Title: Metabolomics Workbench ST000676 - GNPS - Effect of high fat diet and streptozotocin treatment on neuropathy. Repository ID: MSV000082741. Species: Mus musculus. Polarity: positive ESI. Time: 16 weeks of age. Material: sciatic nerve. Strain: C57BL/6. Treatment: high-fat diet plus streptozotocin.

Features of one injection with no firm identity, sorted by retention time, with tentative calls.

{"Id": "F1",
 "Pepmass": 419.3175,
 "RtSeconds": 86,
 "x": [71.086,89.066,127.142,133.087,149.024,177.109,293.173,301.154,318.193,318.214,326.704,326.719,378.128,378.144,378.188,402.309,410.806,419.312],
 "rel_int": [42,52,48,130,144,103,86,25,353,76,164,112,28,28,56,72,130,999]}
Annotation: Best ion formula, uncertain: C26H43O4+. This scan alone may not settle the call.

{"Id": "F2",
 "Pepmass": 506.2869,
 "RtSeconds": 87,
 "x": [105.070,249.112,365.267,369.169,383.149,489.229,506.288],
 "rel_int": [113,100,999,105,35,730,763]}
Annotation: Best ion formula, uncertain: C24H45NO8P+. Confidence 0.69.
Peak assignments: 506.288 = C24H45NO8P+ precursor; 365.267 = C22H37O4+; 249.112 = C14H17O4+; 105.070 = C8H9+

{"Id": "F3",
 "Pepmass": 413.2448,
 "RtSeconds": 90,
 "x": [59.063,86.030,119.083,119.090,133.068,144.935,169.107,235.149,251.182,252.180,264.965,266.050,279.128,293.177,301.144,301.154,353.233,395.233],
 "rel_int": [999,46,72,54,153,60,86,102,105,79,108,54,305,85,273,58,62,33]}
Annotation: Best ion formula, uncertain: C24H33N2O4+. Another ion of the same compound would help confirm this.

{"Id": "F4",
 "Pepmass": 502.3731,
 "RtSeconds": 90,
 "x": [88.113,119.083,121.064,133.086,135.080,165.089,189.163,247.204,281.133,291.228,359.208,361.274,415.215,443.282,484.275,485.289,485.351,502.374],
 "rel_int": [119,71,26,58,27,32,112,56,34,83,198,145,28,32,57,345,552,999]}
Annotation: Best ion formula, uncertain: C27H52NO7+. This scan alone may not settle the call.

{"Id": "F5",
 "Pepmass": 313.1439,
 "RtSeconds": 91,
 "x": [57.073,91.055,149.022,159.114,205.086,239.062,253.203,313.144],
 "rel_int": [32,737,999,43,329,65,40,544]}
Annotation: [M+H]+ of C19H20O4; probably Benzyl butyl phthalate, CCCCOC(=O)c1ccccc1C(=O)OCc1ccccc1 or a near isomer. Likely class: Benzene and substituted derivatives. Confidence 0.71.
Peak assignments: 313.144 = C19H21O4+ precursor; 205.086 = C12H13O3+; 149.022 = C8H5O3+; 91.055 = C7H7+
Possible structures for C19H20O4 [M+H]+ (probability): 71% Benzyl butyl phthalate, CCCCOC(=O)c1ccccc1C(=O)OCc1ccccc1; 29% none of these

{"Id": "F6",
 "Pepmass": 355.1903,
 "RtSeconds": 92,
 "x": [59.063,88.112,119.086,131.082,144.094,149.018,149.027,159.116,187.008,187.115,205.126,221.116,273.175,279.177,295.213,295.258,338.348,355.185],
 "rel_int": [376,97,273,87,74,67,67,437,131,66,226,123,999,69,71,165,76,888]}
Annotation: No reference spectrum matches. No confident formula. Fragments with one fitting formula: 159.116 C12H15+, 119.086 C9H11+, 88.112 C5H14N+.

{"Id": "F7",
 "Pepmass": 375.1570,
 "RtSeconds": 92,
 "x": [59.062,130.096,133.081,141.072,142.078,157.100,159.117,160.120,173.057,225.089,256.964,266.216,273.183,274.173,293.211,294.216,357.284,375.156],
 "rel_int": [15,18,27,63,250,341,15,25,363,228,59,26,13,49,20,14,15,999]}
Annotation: Likely formula C22H24O4 ([M+Na]+, ion C22H24NaO4+). Confidence 0.77.
Peak assignments: 375.156 = C22H24NaO4+ precursor; 173.057 = C9H10NaO2+; 159.117 = C12H15+; 157.100 = C12H13+; 142.078 = C11H10+•

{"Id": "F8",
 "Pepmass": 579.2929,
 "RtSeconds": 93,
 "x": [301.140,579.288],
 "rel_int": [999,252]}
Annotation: Best ion formula, uncertain: C32H44NaO8+. Confidence 0.84.
Peak assignments: 579.288 = C32H44NaO8+ precursor; 301.140 = C16H22NaO4+
